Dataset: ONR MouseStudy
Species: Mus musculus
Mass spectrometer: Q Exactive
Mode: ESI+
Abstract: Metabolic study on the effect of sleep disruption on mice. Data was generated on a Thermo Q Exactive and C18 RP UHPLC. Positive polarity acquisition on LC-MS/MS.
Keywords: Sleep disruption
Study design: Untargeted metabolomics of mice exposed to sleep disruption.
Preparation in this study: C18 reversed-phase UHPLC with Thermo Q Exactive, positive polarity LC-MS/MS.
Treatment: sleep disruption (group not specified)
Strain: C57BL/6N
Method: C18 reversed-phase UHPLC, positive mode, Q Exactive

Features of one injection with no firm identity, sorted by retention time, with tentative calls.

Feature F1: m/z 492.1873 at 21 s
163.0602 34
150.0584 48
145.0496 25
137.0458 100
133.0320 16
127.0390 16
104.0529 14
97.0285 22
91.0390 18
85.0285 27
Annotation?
Tentative formulas, best first: C25H34NO5S2+ (score 0.09, explains 100%). By mass alone: 91.0390 C3H7O3+, 85.0285 C4H5O2+.

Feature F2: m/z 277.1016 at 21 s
223.1443 100
164.1071 26
148.0605 26 C5H10NO4+ loss of C5H7NO3
144.0656 34 C6H10NO3+ loss of C4H7NO4
138.0550 71 C7H8NO2+ loss of C3H9NO5
130.0863 27 C6H12NO2+ loss of C4H5NO5
130.0499 44 C5H8NO3+ loss of C5H9NO4
86.0965 30 C5H12N+ loss of C5H5NO7
84.0809 79 C5H10N+ loss of C5H7NO7
84.0445 53 C4H6NO+ loss of C6H11NO6
Which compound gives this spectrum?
Tentative composition C10H17N2O7+. Confidence 0.89.

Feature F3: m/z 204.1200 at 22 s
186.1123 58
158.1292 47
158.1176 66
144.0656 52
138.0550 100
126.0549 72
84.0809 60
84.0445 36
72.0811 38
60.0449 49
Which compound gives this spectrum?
By mass alone: 144.0656 C6H10NO3+.

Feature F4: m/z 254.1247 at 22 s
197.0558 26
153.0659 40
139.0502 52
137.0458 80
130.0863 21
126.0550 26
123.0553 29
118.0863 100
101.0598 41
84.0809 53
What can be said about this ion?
Tentative formulas, best first: C10H16N5O3+ (score 0.29, explains 92%). By mass alone: 139.0502 C6H7N2O2+, 118.0863 C5H12NO2+, 84.0809 C5H10N+. Often a marker: 84.0809 (lysine or pipecolate immonium); isomers are possible.

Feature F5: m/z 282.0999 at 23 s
264.0899 52 C10H18NO5S+ loss of H2O
246.0794 100 C10H16NO4S+ loss of 2 H2O
218.0847 26 C9H16NO3S+ loss of CH2O2 + H2O
200.0739 33 C9H14NO2S+ loss of CH6O4
190.0711 17 C7H12NO5+ loss of C3H8OS
182.0635 22 C9H12NOS+ loss of CH8O5
133.0318 53 C5H9O2S+ loss of C5H11NO4
104.0529 27 C4H10NS+ loss of C6H10O6
88.0394 17 C3H6NO2+ loss of C7H14O4S
81.0337 25 C5H5O+
Best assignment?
C10H20NO6S+; most likely C10H19NO6S as [M+H]+. No structure assigned. Confidence 0.86.
Candidates for C10H19NO6S [M+H]+, with the chance of each: CSCCC(NCC(=O)C(O)C(O)CO)C(=O)O 0.12; other 0.88

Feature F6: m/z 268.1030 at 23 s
268.1028 8 precursor
197.0556 8 C8H9N2O4+ loss of C2H5N3
152.0568 25 C5H6N5O+ loss of C5H8O3
137.0458 90 C5H5N4O+ loss of C5H9NO3
136.0618 100 C5H6N5+ protonated adenine
132.1020 6
110.0713 14 C5H8N3+ loss of C5H6N2O4
110.0603 3
86.0965 7
84.0809 5 C5H10N+ loss of C5H4N4O4
Best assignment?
Likely Adenosine, Nc1ncnc2c1ncn2C1OC(CO)C(O)C1O (C10H13N5O4, [M+H]+). Likely class: Purine nucleosides. Confidence 0.78.
Candidates for C10H13N5O4 [M+H]+, with the chance of each: Adenosine, Nc1ncnc2c1ncn2C1OC(CO)C(O)C1O 0.78; other 0.22

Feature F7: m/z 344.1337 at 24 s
326.1231 100 C15H20NO7+ loss of H2O
308.1122 69 C15H18NO6+ loss of 2 H2O
280.1176 47 C14H18NO5+ loss of CH2O2 + H2O
260.0916 41 C14H14NO4+ loss of CH8O4
182.0811 35 C9H12NO3+ loss of C6H10O5
165.0547 44 C9H9O3+ loss of C6H13NO5
148.0758 33 C9H10NO+ loss of C6H12O7
136.0758 32 C8H10NO+
86.0966 25 C5H12N+
70.0655 28 C4H8N+
What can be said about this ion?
Likely N-Fructosyl tyrosine, O=C(O)C(Cc1ccc(O)cc1)NCC1(O)OC(CO)C(O)C1O or a close isomer (C15H21NO8, [M+H]+). Likely class: Carboxylic acids and derivatives. Confidence 0.77.
Candidates for C15H21NO8 [M+H]+, with the chance of each: N-(1-deoxy-fructopyranos-1-yl)-tyrosine betaine, O=C(O)C(Cc1ccc(O)cc1)NCC1(O)OCC(O)C(O)C1O 0.18; N-Fructosyl tyrosine, O=C(O)C(Cc1ccc(O)cc1)NCC1(O)OC(CO)C(O)C1O 0.17; O=C(O)C(Cc1ccc(O)cc1)NCC(=O)C(O)C(O)C(O)CO 0.03; other 0.62

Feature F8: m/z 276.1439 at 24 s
276.1433 36 precursor
258.1330 40 C12H20NO5+ loss of H2O
230.1386 50 C11H20NO4+ loss of CH2O2
210.1125 22 C11H16NO3+ loss of CH6O3
144.0655 21 C6H10NO3+ loss of C6H12O3
138.0549 100 C7H8NO2+ loss of C5H14O4
132.1019 24 C6H14NO2+ loss of C6H8O4
129.1022 17
126.0550 27 C6H8NO2+ loss of C6H14O4
86.0965 47 C5H12N+ loss of C7H10O6
What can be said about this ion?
Composition C12H22NO6+; not identified further. This scan alone may not settle the call. Confidence 0.98.
Candidates, with the chance of each: CC(=O)NC1C(OC2CCC2)OC(CO)C(O)C1O as [M+H]+ 0.16; CC(C)CC(NC(C=O)C(O)C(O)C(O)CO)C(=O)O as [M+H-H2O]+ 0.08; other 0.76

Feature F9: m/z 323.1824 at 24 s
305.1123 5
264.1340 20 C13H18N3O3+ loss of CH5N3
238.1550 5 C12H20N3O2+ loss of C2H3N3O
219.0766 4
132.1019 6 C6H14NO2+ loss of C8H9N5O
127.0866 40 C6H11N2O+ loss of C8H12N4O2
86.0965 7 C5H12N+
84.0809 6 C5H10N+
60.0561 100
58.0656 8 C3H8N+
What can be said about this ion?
Tentative composition C14H23N6O3+. Confidence 0.58.

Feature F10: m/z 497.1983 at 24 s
276.1077 14 C11H18NO7+
204.0867 46 C8H14NO5+
186.0761 26 C8H12NO4+
168.0656 32 C8H10NO3+
144.0656 15 C6H10NO3+
138.0550 100 C7H8NO2+
132.1019 22 C6H14NO2+
126.0550 50 C6H8NO2+
86.0966 20 C5H12N+
84.0445 11 C4H6NO+
Which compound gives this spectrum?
Likely (NAG)(NAM)-None, CC(=O)NC1C(OC2C(CO)OC(O)C(NC(C)=O)C2OC(C)C(=O)O)OC(CO)C(O)C1O or a close isomer (C19H32N2O13, [M+H]+). Likely class: Organooxygen compounds. Confidence 0.75.
Candidates for C19H32N2O13 [M+H]+, with the chance of each: (NAG)(NAM)-None, CC(=O)NC1C(OC2C(CO)OC(O)C(NC(C)=O)C2OC(C)C(=O)O)OC(CO)C(O)C1O 0.23; beta-MurNAc-(1->4)-GlcpNAc, CC(=O)NC1C(O)OC(CO)C(OC2OC(CO)C(O)C(OC(C)C(=O)O)C2NC(C)=O)C1O 0.15; other 0.62

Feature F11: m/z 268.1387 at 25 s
182.0811 8 C9H12NO3+ loss of C2H6N4
153.0599 5
153.0407 6 C5H5N4O2+ loss of C6H13NO
152.0567 100 C5H6N5O+ loss of C6H12O2
150.0550 7 C8H8NO2+ loss of C3H10N4O
137.0458 78 C5H5N4O+ loss of C6H13NO2
136.0618 49 C5H6N5+ loss of C6H12O3
110.0713 8 C5H8N3+ loss of C6H10N2O3
84.0809 6 C5H10N+ loss of C6H8N4O3
60.0448 6 C2H6NO+
Best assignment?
Tentative composition C11H18N5O3+. This scan alone may not settle the call. Confidence 0.65.

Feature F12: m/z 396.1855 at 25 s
378.1761 8 C15H25N5NaO5+ loss of H2O
264.1438 8
247.1367 13
246.1335 100
228.1231 26
218.1388 19
200.1281 48 C10H18NO3+ loss of C5H9N4NaO3
132.1019 11 C6H14NO2+
86.0965 17 C5H12N+
73.0287 11 C3H5O2+
Which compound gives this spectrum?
Tentative composition C15H27N5NaO6+. This ion alone may not settle the call. Confidence 0.82.

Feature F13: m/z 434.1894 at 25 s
434.1891 100 precursor
416.1789 7 C17H30N5O3S2+ loss of H2O
323.1567 12 C12H27N4O2S2+ loss of C5H5NO2
201.0691 24
169.0972 39 C8H13N2O2+
137.0458 7
127.0865 15 C6H11N2O+
86.0965 6 C5H12N+
72.0810 20 C4H10N+
70.0654 8 C4H8N+
What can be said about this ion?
C17H32N5O4S2+; most likely C17H31N5O4S2 as [M+H]+. No structure assigned. Likely class: Carboxylic acids and derivatives. Confidence 0.86.

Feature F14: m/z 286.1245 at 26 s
286.1255 100 precursor
196.0944 42 C8H15NNaO3+ loss of C3H6O3
171.0502 13
154.0840 15 C6H13NNaO2+ loss of C5H8O4
153.0409 56
129.1022 26
116.0707 15 C5H10NO2+ loss of C6H11NaO4
113.0209 16 C3H6NaO3+ loss of C8H15NO3
84.0809 16 C5H10N+
70.0655 29 C4H8N+
Best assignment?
Tentative composition C11H21NNaO6+. This ion alone may not settle the call. Confidence 0.82.

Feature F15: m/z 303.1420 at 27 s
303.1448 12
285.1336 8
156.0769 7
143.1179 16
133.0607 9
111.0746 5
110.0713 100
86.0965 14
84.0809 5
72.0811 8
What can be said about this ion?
By mass alone: 86.0965 C5H12N+, 72.0811 C4H10N+.

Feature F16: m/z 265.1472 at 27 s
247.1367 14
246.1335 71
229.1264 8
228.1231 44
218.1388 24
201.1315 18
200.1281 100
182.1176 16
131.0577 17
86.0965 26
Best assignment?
C11H22NO6+; most likely C11H21NO6 as [M+H]+. No structure assigned. Likely class: Carboxylic acids and derivatives. The selected precursor is its M+1 isotope peak. Confidence 0.87.

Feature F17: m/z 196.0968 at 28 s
196.0966 100 precursor
147.1128 15
129.1022 24
126.0220 80
120.0807 29 C8H10N+ loss of C2H4O3
110.0601 44 C6H8NO+ loss of C4H6O2
87.0442 39 C4H7O2+ loss of C6H7NO
86.0965 21
84.0810 44 C5H10N+ loss of C5H4O3
80.0497 15 C5H6N+ loss of C5H8O3
What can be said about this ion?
C10H14NO3+; most likely C10H13NO3 as [M+H]+. No structure assigned. Confidence 0.83.

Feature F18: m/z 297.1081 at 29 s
251.1024 39 C12H15N2O4+ loss of CH2O2
182.0811 90 C9H12NO3+ loss of C4H5NO3
166.0725 44
165.0547 85 C9H9O3+ loss of C4H8N2O3
152.0568 92
136.0757 100 C8H10NO+ loss of C5H7NO5
88.0394 45 C3H6NO2+
85.0397 36 C3H5N2O+
84.0809 62 C5H10N+
72.0811 35 C4H10N+
Best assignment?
Likely Aspartyltyrosine, NC(CC(=O)O)C(=O)NC(Cc1ccc(O)cc1)C(=O)O or a close isomer (C13H16N2O6, [M+H]+). Likely class: Carboxylic acids and derivatives. Confidence 0.76.
Candidates for C13H16N2O6 [M+H]+, with the chance of each: Aspartyltyrosine, NC(CC(=O)O)C(=O)NC(Cc1ccc(O)cc1)C(=O)O 0.76; NC(CC(=O)NC(Cc1ccc(O)cc1)C(=O)O)C(=O)O 0.03; other 0.21

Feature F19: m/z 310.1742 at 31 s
310.1746 75 precursor
293.1118 46
247.1075 50 C13H15N2O3+ loss of C2H9NO
213.1233 100 C10H17N2O3+ loss of C5H7NO
182.0811 67 C9H12NO3+ loss of C6H12N2O
136.0757 76 C8H10NO+ loss of C7H14N2O3
120.0808 46 C8H10N+ loss of C7H14N2O4
84.0809 38 C5H10N+
84.0445 42 C4H6NO+
70.0654 89 C4H8N+
What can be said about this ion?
[M+H]+ of C15H23N3O4; a weak lead is Pro-Pro-Pro, O=C(O)C1CCCN1C(=O)C1CCCN1C(=O)C1CCCN1 or something close to it. Likely class: Polypeptides. Confidence 0.69.
Candidates for C15H23N3O4 [M+H]+, with the chance of each: Pro-Pro-Pro, O=C(O)C1CCCN1C(=O)C1CCCN1C(=O)C1CCCN1 0.69; other 0.31

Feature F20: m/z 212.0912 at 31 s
212.0911 100 precursor
195.0762 10
129.1023 10
126.0550 55 C6H8NO2+ loss of C4H6O2
120.0807 18 C8H10N+ loss of C2H4O4
87.0441 39 C4H7O2+ loss of C6H7NO2
86.0965 13
84.0809 32 C5H10N+ loss of C5H4O4
70.0655 18 C4H8N+ loss of C6H6O4
58.0657 10 C3H8N+ loss of C7H6O4
What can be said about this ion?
C10H14NO4+; most likely C10H13NO4 as [M+H]+. No structure assigned. Confidence 0.77.

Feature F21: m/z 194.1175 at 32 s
194.1176 100 precursor
177.0540 6
167.0569 7
166.0726 27
135.0441 47 C8H7O2+ loss of C3H9N
129.1020 8
86.0966 21 C5H12N+ loss of C6H4O2
84.0809 20 C5H10N+ loss of C6H6O2
70.0654 10 C4H8N+ loss of C7H8O2
58.0656 17 C3H8N+ loss of C8H8O2
What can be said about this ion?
C11H16NO2+; most likely C11H15NO2 as [M+H]+. No structure assigned. Confidence 0.81.

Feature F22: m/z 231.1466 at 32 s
231.1461 18 precursor
214.1064 8
186.1124 13
126.0913 15 C7H12NO+ loss of C2H7N3O2
115.0389 7 C5H7O3+ loss of C4H12N4
114.0662 100 C4H8N3O+ loss of C5H11NO2
102.0550 14 C4H8NO2+ loss of C5H11N3O
86.0965 6 C5H12N+ loss of C4H7N3O3
84.0809 11 C5H10N+ loss of C4H9N3O3
56.0500 6 C3H6N+ loss of C6H13N3O3
What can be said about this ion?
C9H19N4O3+; most likely C9H18N4O3 as [M+H]+. No structure assigned. Likely class: Carboxylic acids and derivatives. This scan alone may not settle the call. Confidence 0.90.
Candidates for C9H18N4O3 [M+H]+, with the chance of each: CC(C)C(NC(=O)CN(C)C(=N)N)C(=O)O 0.30; CC(NC(=N)N)C(=O)NC(C(=O)O)C(C)C (in silico) 0.06; other 0.64

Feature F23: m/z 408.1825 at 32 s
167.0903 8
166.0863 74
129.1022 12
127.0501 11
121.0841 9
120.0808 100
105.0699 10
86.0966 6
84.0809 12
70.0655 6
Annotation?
By mass alone: 127.0501 C5H7N2O2+, 120.0808 C8H10N+, 105.0699 C8H9+, 86.0966 C5H12N+, 84.0809 C5H10N+, 70.0655 C4H8N+. Often a marker: 120.0808 (phenylalanine immonium); isomers are possible.

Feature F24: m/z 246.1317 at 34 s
212.0918 38 C10H14NO4+ loss of CH6O
200.1264 34
187.1078 25
166.0864 41 C9H12NO2+ loss of C2H8O3
143.1180 97
141.1022 31
118.0863 37 C5H12NO2+ loss of C6H8O3
87.0554 25
86.0966 100 C5H12N+ loss of C6H8O5
72.0811 48 C4H10N+ loss of C7H10O5
What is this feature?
C11H20NO5+; most likely C11H19NO5 as [M+H]+. No structure assigned. Likely class: Carboxylic acids and derivatives. Confidence 0.82.

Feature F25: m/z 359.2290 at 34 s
260.1605 13 C11H22N3O4+ loss of C5H9NO
199.1441 15 C10H19N2O2+ loss of C6H12N2O3
185.1648 28 C10H21N2O+ loss of C6H10N2O4
171.1493 26 C9H19N2O+ loss of C7H12N2O4
161.0921 10 C6H13N2O3+ loss of C10H18N2O2
147.0764 100 C5H11N2O3+
130.0499 50 C5H8NO3+
86.0965 45 C5H12N+
72.0811 68 C4H10N+
70.0654 10 C4H8N+
What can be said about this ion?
C16H31N4O5+; most likely C16H30N4O5 as [M+H]+. No structure assigned. Confidence 0.97.
Candidates for C16H30N4O5 [M+H]+, with the chance of each: Val-Leu-Gln, CC(C)CC(NC(=O)C(N)C(C)C)C(=O)NC(CCC(N)=O)C(=O)O 0.21; Val-Ile-Gln, CCC(C)C(NC(=O)C(N)C(C)C)C(=O)NC(CCC(N)=O)C(=O)O 0.12; other 0.67

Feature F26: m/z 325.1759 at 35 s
167.0903 4
166.0863 41 C9H12NO2+ loss of C7H13NO3
160.0969 26 C7H14NO3+ loss of C9H11NO2
142.0863 10 C7H12NO2+ loss of C9H13NO3
121.0842 5
120.0808 51 C8H10N+
101.0790 6
100.0757 100 C5H10NO+
86.0965 4 C5H12N+
84.0810 9 C5H10N+
Which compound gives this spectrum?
Tentative composition C16H25N2O5+. This ion alone may not settle the call. Confidence 0.61.

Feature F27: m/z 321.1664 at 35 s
304.1388 80 C13H22NO7+ loss of NH3
286.1282 66 C13H20NO6+ loss of H2O + NH3
276.1442 43 C12H22NO6+ loss of CH3NO
258.1335 100 C12H20NO5+ loss of CH5NO2
240.1222 31 C12H18NO4+ loss of CH7NO3
236.1394 35
173.1287 32 C8H17N2O2+ loss of C5H8O5
86.0965 71 C5H12N+
70.0655 50 C4H8N+
60.0561 65
Annotation?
Tentative composition C13H25N2O7+. This scan alone may not settle the call. Confidence 0.74.

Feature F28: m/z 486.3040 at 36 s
486.3035 100 precursor
272.1720 14 C11H22N5O3+
255.1452 47 C11H19N4O3+
187.1440 36 C9H19N2O2+
175.1192 24 C6H15N4O2+
140.0816 17 C6H10N3O+
115.0868 15 C5H11N2O+
86.0965 17 C5H12N+
84.0809 15 C5H10N+
70.0655 74 C4H8N+
Identity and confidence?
C21H40N7O6+; most likely C21H39N7O6 as [M+H]+. No structure assigned. This scan alone may not settle the call. Confidence 0.91.

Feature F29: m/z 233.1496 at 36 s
233.1494 15 precursor
215.1393 7 C10H19N2O3+ loss of H2O
187.1441 28 C9H19N2O2+ loss of CH2O2
132.1019 35 C6H14NO2+ loss of C4H7NO2
101.0710 5 C4H9N2O+ loss of C6H12O3
86.0965 28 C5H12N+ loss of C5H9NO4
84.0445 4 C4H6NO+ loss of C6H15NO3
74.0603 100 C3H8NO+ loss of C7H13NO3
58.0656 4 C3H8N+ loss of C7H13NO4
56.0500 9 C3H6N+ loss of C7H15NO4
What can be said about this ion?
C10H21N2O4+; most likely C10H20N2O4 as [M+H]+. No structure assigned. Likely class: Carboxylic acids and derivatives. Confidence 0.97.
Candidates for C10H20N2O4 [M+H]+, with the chance of each: Threonylleucine, CC(C)CC(NC(=O)C(N)C(C)O)C(=O)O 0.30; Thr-Ile, CCC(C)C(NC(=O)C(N)C(C)O)C(=O)O 0.10; other 0.60

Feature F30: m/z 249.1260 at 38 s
249.1240 24 precursor
232.1181 47
232.0609 11
150.0583 25 C5H12NO2S+ loss of C5H9NO
116.0705 15 C5H10NO2+ loss of C5H11NOS
104.0529 17 C4H10NS+ loss of C6H11NO3
86.0966 17 C5H12N+ loss of C5H9NO3S
84.0809 25 C5H10N+ loss of C5H11NO3S
72.0811 100 C4H10N+ loss of C6H11NO3S
70.0654 13 C4H8N+ loss of C6H13NO3S
What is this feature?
C10H21N2O3S+; most likely C10H20N2O3S as [M+H]+. No structure assigned. Likely class: Carboxylic acids and derivatives. Confidence 0.96.
Candidates for C10H20N2O3S [M+H]+, with the chance of each: CSCCC(NC(=O)C(N)C(C)C)C(=O)O 0.12; other 0.88
